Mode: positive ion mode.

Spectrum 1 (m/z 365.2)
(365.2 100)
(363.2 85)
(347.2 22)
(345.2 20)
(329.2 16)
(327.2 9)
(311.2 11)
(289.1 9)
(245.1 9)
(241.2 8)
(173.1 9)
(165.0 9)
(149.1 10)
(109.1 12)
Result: Ion formula probably C20H29O6+. Retention time: 173 s.

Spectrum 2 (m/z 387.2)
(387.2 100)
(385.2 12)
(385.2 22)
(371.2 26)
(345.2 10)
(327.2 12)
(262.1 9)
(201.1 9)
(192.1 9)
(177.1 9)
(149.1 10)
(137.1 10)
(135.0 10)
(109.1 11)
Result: Ion formula probably C20H28NaO6+. Retention time: 181 s.

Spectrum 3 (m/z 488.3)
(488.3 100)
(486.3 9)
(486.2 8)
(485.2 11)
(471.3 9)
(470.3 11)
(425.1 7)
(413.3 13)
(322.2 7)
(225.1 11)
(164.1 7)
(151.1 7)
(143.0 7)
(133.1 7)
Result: Ion formula probably C26H43NNaO6+. This scan alone may not settle the call. Retention time: 183 s.

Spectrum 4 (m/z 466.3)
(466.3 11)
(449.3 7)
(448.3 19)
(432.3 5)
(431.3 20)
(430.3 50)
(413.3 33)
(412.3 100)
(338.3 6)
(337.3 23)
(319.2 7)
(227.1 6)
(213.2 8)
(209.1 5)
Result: [M+H]+ of C26H43NO6, probably glycocholic acid, CC(CCC(=O)NCC(=O)O)C1CCC2C3C(O)CC4CC(O)CCC4(C)C3CC(O)C12C. Retention time: 184 s.
Chance of each structure for C26H43NO6 [M+H]+: 0.90 glycocholic acid, CC(CCC(=O)NCC(=O)O)C1CCC2C3C(O)CC4CC(O)CCC4(C)C3CC(O)C12C; 0.10 not listed

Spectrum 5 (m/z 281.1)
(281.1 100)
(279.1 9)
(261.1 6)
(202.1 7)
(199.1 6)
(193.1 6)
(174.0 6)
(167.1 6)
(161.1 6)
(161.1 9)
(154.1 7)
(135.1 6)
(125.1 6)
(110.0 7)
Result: Ion formula probably C15H21O5+. This scan alone may not settle the call. Retention time: 186 s.

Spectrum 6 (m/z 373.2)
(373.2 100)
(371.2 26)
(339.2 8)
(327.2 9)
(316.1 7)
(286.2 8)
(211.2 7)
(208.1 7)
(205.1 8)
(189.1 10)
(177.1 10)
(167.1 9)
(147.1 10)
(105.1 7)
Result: Ion formula probably C20H30NaO5+. This scan alone may not settle the call. Retention time: 202 s.

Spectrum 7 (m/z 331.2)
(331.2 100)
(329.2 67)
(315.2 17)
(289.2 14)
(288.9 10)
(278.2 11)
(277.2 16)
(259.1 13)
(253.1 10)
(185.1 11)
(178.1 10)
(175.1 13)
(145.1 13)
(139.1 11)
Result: Ion formula probably C18H28NaO4+. This scan alone may not settle the call. Retention time: 206 s.

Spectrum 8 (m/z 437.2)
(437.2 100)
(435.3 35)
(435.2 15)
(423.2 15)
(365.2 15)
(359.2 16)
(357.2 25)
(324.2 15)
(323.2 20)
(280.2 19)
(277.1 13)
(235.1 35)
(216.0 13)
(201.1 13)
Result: Ion formula probably C24H30NaO6+. This ion alone may not settle the call. Retention time: 231 s.

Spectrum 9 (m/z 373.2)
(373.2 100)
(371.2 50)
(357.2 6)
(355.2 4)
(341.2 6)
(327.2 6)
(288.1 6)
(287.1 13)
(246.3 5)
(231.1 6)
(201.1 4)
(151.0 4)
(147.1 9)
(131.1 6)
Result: Ion formula probably C20H30NaO5+. Retention time: 237 s.

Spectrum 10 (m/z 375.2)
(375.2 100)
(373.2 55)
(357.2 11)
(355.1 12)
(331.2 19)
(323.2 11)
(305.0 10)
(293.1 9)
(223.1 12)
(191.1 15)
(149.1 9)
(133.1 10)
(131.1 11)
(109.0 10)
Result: Ion formula probably C20H32NaO5+. This ion alone may not settle the call. Retention time: 244 s.

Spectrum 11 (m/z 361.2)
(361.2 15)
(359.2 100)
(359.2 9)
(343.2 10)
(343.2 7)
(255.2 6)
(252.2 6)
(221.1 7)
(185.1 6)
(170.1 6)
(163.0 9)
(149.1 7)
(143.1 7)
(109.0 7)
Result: Ion formula probably C22H33O4+. This scan alone may not settle the call. Retention time: 248 s.

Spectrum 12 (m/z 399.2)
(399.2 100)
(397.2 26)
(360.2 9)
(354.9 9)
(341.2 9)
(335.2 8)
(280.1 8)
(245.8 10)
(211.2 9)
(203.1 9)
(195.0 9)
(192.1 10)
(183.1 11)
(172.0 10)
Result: Ion formula probably C22H32NaO5+. This scan alone may not settle the call. Retention time: 254 s.

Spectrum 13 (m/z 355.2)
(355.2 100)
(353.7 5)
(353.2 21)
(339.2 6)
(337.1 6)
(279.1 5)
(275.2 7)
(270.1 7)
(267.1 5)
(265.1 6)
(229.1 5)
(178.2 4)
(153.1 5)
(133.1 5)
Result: Ion formula probably C20H28NaO4+. The call may need more than this one scan. Retention time: 258 s.

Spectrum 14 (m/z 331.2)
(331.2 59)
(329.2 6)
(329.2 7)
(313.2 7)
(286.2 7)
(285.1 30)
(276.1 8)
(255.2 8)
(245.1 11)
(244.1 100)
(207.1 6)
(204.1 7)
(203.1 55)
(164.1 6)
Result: Likely formula C18H28O4 ([M+Na]+, ion C18H28NaO4+). Retention time: 261 s.

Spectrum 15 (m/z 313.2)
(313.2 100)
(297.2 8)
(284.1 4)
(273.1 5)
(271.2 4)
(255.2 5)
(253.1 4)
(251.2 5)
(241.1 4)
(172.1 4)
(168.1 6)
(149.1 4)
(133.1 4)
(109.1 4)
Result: Ion formula probably C18H26NaO3+. This ion alone may not settle the call. Retention time: 267 s.

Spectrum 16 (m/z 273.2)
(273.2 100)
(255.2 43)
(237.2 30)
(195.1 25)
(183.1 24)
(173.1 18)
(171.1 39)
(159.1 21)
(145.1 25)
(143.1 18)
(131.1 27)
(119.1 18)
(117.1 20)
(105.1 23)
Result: Ion formula probably C18H25O2+. Retention time: 269 s.

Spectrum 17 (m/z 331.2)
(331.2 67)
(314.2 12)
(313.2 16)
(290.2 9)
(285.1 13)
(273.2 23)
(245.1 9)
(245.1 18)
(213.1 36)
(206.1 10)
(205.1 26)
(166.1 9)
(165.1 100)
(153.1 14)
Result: Ion formula probably C18H28NaO4+. This scan alone may not settle the call. Retention time: 303 s.

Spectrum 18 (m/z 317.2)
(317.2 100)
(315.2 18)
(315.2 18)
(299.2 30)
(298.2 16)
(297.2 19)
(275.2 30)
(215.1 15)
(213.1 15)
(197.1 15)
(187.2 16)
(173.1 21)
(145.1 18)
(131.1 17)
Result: Ion formula probably C20H29O3+. This scan alone may not settle the call. Retention time: 307 s.

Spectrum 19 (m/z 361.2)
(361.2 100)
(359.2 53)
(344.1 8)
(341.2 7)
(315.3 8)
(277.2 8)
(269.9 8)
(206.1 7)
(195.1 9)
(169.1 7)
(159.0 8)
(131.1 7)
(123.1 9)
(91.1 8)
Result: Ion formula probably C20H34NaO4+. This scan alone may not settle the call. Retention time: 314 s.

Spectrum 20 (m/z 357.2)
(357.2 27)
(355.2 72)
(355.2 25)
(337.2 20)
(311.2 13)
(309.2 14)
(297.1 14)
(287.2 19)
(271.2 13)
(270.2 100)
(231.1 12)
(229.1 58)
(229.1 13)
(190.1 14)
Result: Ion formula probably C20H30NaO4+. This scan alone may not settle the call. Retention time: 335 s.

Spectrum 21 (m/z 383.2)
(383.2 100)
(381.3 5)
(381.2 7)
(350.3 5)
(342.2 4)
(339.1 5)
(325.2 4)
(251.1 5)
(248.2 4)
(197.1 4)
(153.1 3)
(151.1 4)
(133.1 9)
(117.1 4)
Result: Ion formula probably C22H32NaO4+. This ion alone may not settle the call. Retention time: 356 s.

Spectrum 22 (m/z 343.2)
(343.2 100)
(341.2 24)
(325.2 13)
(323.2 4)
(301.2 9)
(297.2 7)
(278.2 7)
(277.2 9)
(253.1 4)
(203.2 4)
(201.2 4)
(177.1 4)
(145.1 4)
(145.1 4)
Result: Ion formula probably C20H32NaO3+. This scan alone may not settle the call. Retention time: 360 s.

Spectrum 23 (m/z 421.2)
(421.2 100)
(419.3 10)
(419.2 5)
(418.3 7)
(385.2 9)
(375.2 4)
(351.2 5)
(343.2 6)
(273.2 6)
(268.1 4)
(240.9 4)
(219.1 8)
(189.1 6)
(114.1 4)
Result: Ion formula probably C18H39NaO7P+. This scan alone may not settle the call. Retention time: 363 s.

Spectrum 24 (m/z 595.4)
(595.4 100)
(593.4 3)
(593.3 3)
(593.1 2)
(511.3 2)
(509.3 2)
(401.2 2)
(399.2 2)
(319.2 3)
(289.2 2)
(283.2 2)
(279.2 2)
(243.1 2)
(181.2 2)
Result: Ion formula probably C31H56NaO9+. This ion alone may not settle the call. Retention time: 370 s.

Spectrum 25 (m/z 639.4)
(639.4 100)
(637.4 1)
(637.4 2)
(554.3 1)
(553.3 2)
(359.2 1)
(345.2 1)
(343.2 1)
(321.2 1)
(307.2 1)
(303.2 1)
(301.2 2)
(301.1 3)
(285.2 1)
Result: [M+Na]+ of C33H60O10; a weak lead is Nonoxynol-9, CCCCCCCCCc1ccc(OCCOCCOCCOCCOCCOCCOCCOCCOCCO)cc1 or something close to it. This ion alone may not settle the call. Retention time: 370 s.

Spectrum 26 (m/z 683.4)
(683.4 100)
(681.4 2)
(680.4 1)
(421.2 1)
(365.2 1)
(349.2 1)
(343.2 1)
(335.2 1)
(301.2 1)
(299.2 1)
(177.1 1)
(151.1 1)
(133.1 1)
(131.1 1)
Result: Ion formula probably C35H64NaO11+. This ion alone may not settle the call. Retention time: 370 s.

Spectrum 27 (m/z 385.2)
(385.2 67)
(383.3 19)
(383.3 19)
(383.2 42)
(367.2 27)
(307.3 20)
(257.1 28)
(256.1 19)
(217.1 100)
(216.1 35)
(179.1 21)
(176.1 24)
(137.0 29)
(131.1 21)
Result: Ion formula probably C24H33O4+. This scan alone may not settle the call. Retention time: 380 s.

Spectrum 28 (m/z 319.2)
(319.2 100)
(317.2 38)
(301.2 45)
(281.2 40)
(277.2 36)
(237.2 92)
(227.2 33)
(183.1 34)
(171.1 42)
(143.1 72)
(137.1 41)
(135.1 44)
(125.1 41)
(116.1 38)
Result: Ion formula probably C20H31O3+. Retention time: 383 s.

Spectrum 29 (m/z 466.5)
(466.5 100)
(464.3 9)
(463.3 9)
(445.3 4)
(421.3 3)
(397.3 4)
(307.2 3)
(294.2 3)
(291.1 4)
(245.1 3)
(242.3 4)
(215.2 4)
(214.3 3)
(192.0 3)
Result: Ion formula probably C32H68N+. Retention time: 386 s.

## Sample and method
Organism or sample type: Cyanobacteria
Instrument: maXis
Preparation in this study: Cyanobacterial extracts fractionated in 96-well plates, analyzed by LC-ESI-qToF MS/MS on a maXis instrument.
Method: LC-ESI-qToF MS/MS, maXis
Project: Cyanobacteria
Repository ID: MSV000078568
